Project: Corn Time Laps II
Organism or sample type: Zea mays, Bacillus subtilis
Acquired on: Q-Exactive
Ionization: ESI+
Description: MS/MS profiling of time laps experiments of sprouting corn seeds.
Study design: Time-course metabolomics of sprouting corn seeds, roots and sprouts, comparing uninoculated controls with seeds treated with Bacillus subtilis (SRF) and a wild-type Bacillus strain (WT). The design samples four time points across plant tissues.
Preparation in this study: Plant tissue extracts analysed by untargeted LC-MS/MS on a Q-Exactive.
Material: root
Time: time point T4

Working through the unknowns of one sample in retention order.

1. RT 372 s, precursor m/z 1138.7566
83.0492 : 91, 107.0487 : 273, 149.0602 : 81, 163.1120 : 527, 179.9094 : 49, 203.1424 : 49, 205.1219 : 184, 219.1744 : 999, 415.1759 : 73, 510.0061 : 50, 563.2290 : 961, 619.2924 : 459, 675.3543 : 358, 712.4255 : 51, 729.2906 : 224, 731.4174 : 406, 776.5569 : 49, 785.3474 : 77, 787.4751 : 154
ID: Best ion formula, uncertain: C69H104NO12+.
Structure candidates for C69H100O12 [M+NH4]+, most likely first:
- CC(C)(C)c1cc(CCC(=O)OC(OC(=O)CCc2cc(C(C)(C)C)c(O)c(C(C)(C)C)c2)(OC(=O)CCc2cc(C(C)(C)C)c(O)c(C(C)(C)C)c2)OC(=O)CCc2cc(C(C)(C)C)c(O)c(C(C)(C)C)c2)cc(C(C)(C)C)c1O 11%
- CC(C)(C)c1cc(CCC(=O)OCC(COC(=O)CCc2cc(C(C)(C)C)c(O)c(C(C)(C)C)c2)(COC(=O)CCc2cc(C(C)(C)C)c(O)c(C(C)(C)C)c2)COC(=O)CCc2cc(C(C)(C)C)c(O)c(C(C)(C)C)c2)ccc1O 9%
- something else 80%
Assigned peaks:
- 83.0492 C5H7O+
- 107.0487 C7H7O+
- 149.0602 C9H9O2+
- 163.1120 C11H15O+
- 203.1424 C14H19O+
- 205.1219 C13H17O2+
- 219.1744 C15H23O+
- 415.1759 C23H27O7+
- 675.3543 C40H51O9+
- 729.2906 C41H45O12+
- 731.4174 C44H59O9+
- 785.3474 C45H53O12+
- 787.4751 C48H67O9+

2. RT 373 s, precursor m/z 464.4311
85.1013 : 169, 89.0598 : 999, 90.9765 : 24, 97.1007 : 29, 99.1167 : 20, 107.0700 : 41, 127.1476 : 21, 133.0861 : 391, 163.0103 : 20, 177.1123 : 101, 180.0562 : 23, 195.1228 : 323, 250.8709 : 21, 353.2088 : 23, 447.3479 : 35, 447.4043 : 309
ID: [M+NH4]+ of C26H54O5; a weak lead is 2-[2-[2-(2-octadecoxyethoxy)ethoxy]ethoxy]ethanol, CCCCCCCCCCCCCCCCCCOCCOCCOCCOCCO or something close to it. Class: Organooxygen compounds.
Structure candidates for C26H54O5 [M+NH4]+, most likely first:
- 2-[2-[2-(2-octadecoxyethoxy)ethoxy]ethoxy]ethanol, CCCCCCCCCCCCCCCCCCOCCOCCOCCOCCO 69%
- something else 31%
Assigned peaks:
- 85.1013 C6H13+
- 107.0700 C4H11O3+
- 195.1228 C8H19O5+
- 447.4043 C26H55O5+

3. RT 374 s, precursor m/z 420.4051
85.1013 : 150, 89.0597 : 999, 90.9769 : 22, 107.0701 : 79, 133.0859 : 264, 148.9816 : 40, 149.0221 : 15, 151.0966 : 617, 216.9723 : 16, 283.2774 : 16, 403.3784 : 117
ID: [M+NH4]+ of C24H50O4; a weak lead is 2-[2-(2-octadecoxyethoxy)ethoxy]ethanol, CCCCCCCCCCCCCCCCCCOCCOCCOCCO or something close to it. Class: Organooxygen compounds.
Structure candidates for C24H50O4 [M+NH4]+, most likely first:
- 2-[2-(2-octadecoxyethoxy)ethoxy]ethanol, CCCCCCCCCCCCCCCCCCOCCOCCOCCO 66%
- CC(C)CCCCCCCCCCCCCCCOCCOCCOCCO (in silico) 3%
- something else 31%
Assigned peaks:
- 85.1013 C6H13+
- 107.0701 C4H11O3+
- 151.0966 C6H15O4+
- 403.3784 C24H51O4+

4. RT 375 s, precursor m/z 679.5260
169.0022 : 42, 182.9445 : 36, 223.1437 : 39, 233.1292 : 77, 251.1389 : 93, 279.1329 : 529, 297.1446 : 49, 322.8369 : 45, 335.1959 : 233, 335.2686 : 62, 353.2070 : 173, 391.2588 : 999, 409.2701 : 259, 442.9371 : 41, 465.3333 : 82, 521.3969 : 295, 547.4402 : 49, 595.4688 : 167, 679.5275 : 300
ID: Ranked ion formulas (unconfirmed): C39H71N2O7+ (score 0.24, explains 88%). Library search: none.

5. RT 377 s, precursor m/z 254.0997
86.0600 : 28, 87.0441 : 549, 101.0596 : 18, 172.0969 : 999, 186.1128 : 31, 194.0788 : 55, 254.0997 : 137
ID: [M+Na]+ of C10H17NO5; best candidate, uncertain: 2-[acetyl(2-acetyloxyethyl)amino]ethyl acetate, CC(=O)OCCN(CCOC(C)=O)C(C)=O. Class: Carboxylic acids and derivatives.
Structure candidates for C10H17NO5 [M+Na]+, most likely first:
- 2-[acetyl(2-acetyloxyethyl)amino]ethyl acetate, CC(=O)OCCN(CCOC(C)=O)C(C)=O 65%
- something else 35%
Assigned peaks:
- 87.0441 C4H7O2+
- 172.0969 C8H14NO3+
- 194.0788 C8H13NNaO3+
- 254.0997 C10H17NNaO5+ precursor

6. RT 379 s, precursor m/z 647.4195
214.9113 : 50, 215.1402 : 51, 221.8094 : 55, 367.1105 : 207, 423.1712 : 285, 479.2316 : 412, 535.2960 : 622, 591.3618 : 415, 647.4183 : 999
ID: Ranked ion formulas (unconfirmed): C30H63O14+ (score 0.29, explains 82%). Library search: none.

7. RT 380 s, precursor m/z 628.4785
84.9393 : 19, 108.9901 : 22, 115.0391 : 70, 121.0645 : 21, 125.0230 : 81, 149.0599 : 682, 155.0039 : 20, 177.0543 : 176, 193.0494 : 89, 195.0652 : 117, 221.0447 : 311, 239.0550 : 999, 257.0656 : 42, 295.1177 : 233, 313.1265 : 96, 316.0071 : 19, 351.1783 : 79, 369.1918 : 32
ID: Best ion formula, uncertain: C35H66NO8+.
Assigned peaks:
- 115.0391 C5H7O3+
- 125.0230 C6H5O3+
- 149.0599 C9H9O2+
- 177.0543 C10H9O3+
- 193.0494 C10H9O4+
- 195.0652 C10H11O4+
- 221.0447 C11H9O5+
- 239.0550 C11H11O6+
- 257.0656 C11H13O7+
- 295.1177 C15H19O6+
- 313.1265 C15H21O7+

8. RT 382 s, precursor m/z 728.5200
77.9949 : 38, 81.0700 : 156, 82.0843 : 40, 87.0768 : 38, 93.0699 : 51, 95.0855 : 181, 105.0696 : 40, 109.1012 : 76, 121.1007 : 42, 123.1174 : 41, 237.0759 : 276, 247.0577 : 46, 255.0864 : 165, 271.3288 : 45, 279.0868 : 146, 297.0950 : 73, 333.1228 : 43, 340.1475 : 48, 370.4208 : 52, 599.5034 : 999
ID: [M+NH4]+ of C40H71O8P; a weak lead is CCCCCC=CCC=CCCCCCCCC(=O)OCC(COP(=O)(O)OC)OC(=O)CCCCCCCC=CCC=CCCCCC or something close to it. A better scan would help confirm this.
Structure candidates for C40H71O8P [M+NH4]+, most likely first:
- CCCCCC=CCC=CCCCCCCCC(=O)OCC(COP(=O)(O)OC)OC(=O)CCCCCCCC=CCC=CCCCCC 66%
- something else 34%
Assigned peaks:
- 81.0700 C6H9+
- 93.0699 C7H9+
- 95.0855 C7H11+
- 105.0696 C8H9+
- 109.1012 C8H13+
- 121.1007 C9H13+
- 123.1174 C9H15+
- 237.0759 C12H13O5+
- 247.0577 C6H16O8P+
- 333.1228 C18H22O4P+
- 599.5034 C39H67O4+

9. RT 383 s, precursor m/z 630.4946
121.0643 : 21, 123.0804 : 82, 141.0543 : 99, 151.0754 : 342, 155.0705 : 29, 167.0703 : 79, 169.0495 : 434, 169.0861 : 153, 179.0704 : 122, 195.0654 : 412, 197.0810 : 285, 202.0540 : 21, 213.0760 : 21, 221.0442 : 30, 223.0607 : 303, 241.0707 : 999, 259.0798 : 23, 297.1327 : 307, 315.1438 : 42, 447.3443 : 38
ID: Likely formula C35H64O8 ([M+NH4]+, ion C35H68NO8+).
Assigned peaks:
- 123.0804 C8H11O+
- 141.0543 C7H9O3+
- 151.0754 C9H11O2+
- 167.0703 C9H11O3+
- 169.0495 C8H9O4+
- 169.0861 C9H13O3+
- 179.0704 C10H11O3+
- 195.0654 C10H11O4+
- 197.0810 C10H13O4+
- 223.0607 C11H11O5+
- 241.0707 C11H13O6+
- 297.1327 C15H21O6+
- 315.1438 C15H23O7+

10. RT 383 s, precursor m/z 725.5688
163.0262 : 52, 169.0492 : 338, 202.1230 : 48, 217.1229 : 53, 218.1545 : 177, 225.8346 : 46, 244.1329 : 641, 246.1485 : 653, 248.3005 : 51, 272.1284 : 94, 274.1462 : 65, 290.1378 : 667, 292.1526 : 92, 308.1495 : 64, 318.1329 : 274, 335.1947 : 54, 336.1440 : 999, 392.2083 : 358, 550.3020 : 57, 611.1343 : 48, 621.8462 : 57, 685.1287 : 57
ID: Ranked ion formulas (unconfirmed): C41H77N2O8+ (score 0.12, explains 86%). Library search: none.

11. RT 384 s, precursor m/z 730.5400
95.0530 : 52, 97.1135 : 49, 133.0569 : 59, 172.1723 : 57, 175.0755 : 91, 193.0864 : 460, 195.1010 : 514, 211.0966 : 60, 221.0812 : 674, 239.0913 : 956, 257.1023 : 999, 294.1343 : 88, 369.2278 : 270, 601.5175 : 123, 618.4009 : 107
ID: Best ion formula, uncertain: C40H77NO8P+. A better scan would help confirm this.
Assigned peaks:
- 175.0755 C11H11O2+
- 193.0864 C11H13O3+
- 195.1010 C11H15O3+
- 211.0966 C11H15O4+
- 221.0812 C12H13O4+
- 239.0913 C12H15O5+
- 294.1343 C15H20NO5+
- 601.5175 C39H69O4+

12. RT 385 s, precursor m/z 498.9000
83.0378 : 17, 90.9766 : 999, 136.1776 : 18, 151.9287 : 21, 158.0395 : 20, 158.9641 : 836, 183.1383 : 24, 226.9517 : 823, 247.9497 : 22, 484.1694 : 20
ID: Reads as salt cluster ion (C7H3O10F6Na6+).

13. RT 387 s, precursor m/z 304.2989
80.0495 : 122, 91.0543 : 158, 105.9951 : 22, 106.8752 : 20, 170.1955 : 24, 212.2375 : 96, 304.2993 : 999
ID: [M]+ of C21H38N; a weak lead is Benzododecinium, CCCCCCCCCCCC[N+](C)(C)Cc1ccccc1 or something close to it.
Structure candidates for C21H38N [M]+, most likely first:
- Benzododecinium, CCCCCCCCCCCC[N+](C)(C)Cc1ccccc1 67%
- Cetylpyridinium, CCCCCCCCCCCCCCCC[n+]1ccccc1 6%
- something else 27%
Assigned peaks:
- 80.0495 C5H6N+
- 91.0543 C7H7+
- 212.2375 C14H30N+
- 304.2993 C21H38N+ precursor

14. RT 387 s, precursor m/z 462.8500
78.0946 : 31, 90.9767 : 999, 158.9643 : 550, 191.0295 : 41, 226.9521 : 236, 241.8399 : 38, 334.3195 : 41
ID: Reads as salt cluster ion (C4H8O10Cl2Na6K+).

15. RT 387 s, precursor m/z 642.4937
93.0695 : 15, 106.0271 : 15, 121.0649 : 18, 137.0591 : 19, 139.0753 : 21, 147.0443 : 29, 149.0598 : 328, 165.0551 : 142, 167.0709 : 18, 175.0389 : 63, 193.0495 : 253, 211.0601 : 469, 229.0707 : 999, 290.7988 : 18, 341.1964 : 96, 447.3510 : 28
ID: Best ion formula, uncertain: C36H68NO8+.
Structure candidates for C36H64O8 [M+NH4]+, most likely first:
- CC(C)CCCCCCCCCCOC(=O)C1CC(C(=O)O)C(C(=O)O)CC1C(=O)OCCCCCCCCCCC(C)C 11%
- something else 89%
Assigned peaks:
- 149.0598 C9H9O2+
- 165.0551 C9H9O3+
- 175.0389 C10H7O3+
- 193.0495 C10H9O4+
- 211.0601 C10H11O5+
- 229.0707 C10H13O6+
- 341.1964 C18H29O6+

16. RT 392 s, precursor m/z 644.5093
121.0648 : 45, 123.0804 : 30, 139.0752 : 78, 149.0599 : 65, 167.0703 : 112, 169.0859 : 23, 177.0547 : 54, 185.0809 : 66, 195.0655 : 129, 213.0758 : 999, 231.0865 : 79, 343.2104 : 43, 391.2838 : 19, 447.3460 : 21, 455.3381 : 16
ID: Likely formula C36H66O8 ([M+NH4]+, ion C36H70NO8+).
Assigned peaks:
- 121.0648 C8H9O+
- 139.0752 C8H11O2+
- 149.0599 C9H9O2+
- 167.0703 C9H11O3+
- 177.0547 C10H9O3+
- 185.0809 C9H13O4+
- 195.0655 C10H11O4+
- 213.0758 C10H13O5+
- 231.0865 C10H15O6+
- 343.2104 C18H31O6+

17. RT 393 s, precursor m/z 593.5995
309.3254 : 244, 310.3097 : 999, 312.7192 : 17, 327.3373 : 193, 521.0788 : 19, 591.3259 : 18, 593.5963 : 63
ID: [M+H]+ of C38H76N2O2; probably CCCCCCCCCCCCCCCCCC(=O)NCCNC(=O)CCCCCCCCCCCCCCCCC or a near isomer. Class: Fatty Acyls.
Structure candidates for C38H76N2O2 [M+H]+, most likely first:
- CCCCCCCCCCCCCCCCCC(=O)NCCNC(=O)CCCCCCCCCCCCCCCCC 75%
- something else 25%
Assigned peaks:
- 309.3254 C20H41N2+
- 310.3097 C20H40NO+
- 327.3373 C20H43N2O+
- 593.5963 C38H77N2O2+ precursor

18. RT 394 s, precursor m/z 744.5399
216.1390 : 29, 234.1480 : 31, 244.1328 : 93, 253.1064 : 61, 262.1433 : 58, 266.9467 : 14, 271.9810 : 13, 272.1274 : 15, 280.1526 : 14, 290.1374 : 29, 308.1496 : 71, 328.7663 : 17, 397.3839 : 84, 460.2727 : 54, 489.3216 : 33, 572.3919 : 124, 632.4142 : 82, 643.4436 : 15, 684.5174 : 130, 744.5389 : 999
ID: Mass differences fit C2H4O2 to 684.5174. Ranked ion formulas (unconfirmed): C44H74NO8+ (score 0.35, explains 94%). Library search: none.

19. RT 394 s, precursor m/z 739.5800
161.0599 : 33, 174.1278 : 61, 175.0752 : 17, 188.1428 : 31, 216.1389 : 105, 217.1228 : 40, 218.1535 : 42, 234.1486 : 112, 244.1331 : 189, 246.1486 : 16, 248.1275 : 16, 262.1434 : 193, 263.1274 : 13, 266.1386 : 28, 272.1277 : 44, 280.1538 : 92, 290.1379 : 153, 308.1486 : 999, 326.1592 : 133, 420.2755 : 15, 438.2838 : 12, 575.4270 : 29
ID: Low-mass fragments fit 174.1278 C12H16N+. Ranked ion formulas (unconfirmed): C42H79N2O8+ (score 0.09, explains 98%). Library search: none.

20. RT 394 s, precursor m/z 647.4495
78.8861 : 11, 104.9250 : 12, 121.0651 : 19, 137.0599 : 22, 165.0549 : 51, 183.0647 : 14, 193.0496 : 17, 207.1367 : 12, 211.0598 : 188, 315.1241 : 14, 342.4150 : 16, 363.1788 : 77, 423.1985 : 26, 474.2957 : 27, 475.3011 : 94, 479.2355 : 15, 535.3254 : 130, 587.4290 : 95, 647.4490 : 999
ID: Likely formula C36H64O8 ([M+Na]+, ion C36H64NaO8+). Class: Carboxylic acids and derivatives.
Assigned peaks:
- 121.0651 C8H9O+
- 137.0599 C8H9O2+
- 165.0549 C9H9O3+
- 183.0647 C9H11O4+
- 193.0496 C10H9O4+
- 211.0598 C10H11O5+
- 363.1788 C18H28NaO6+
- 423.1985 C20H32NaO8+
- 474.2957 C26H43NaO6+•
- 475.3011 C26H44NaO6+
- 535.3254 C28H48NaO8+
- 587.4290 C34H60NaO6+
- 647.4490 C36H64NaO8+ precursor

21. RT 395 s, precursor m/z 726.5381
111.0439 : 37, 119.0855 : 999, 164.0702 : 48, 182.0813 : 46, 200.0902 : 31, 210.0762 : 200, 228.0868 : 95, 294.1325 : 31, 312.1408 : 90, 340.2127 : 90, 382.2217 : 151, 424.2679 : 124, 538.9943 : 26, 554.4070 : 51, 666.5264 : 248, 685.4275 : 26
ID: Best ion formula, uncertain: C37H76NO12+. This spectrum alone may not be enough to confirm it.
Assigned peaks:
- 119.0855 C9H11+
- 164.0702 C9H10NO2+
- 182.0813 C9H12NO3+
- 210.0762 C10H12NO4+
- 228.0868 C10H14NO5+
- 340.2127 C18H30NO5+
- 382.2217 C20H32NO6+

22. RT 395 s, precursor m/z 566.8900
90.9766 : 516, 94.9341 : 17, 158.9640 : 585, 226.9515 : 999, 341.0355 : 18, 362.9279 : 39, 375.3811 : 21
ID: Reads as inorganic or metal-containing ion.
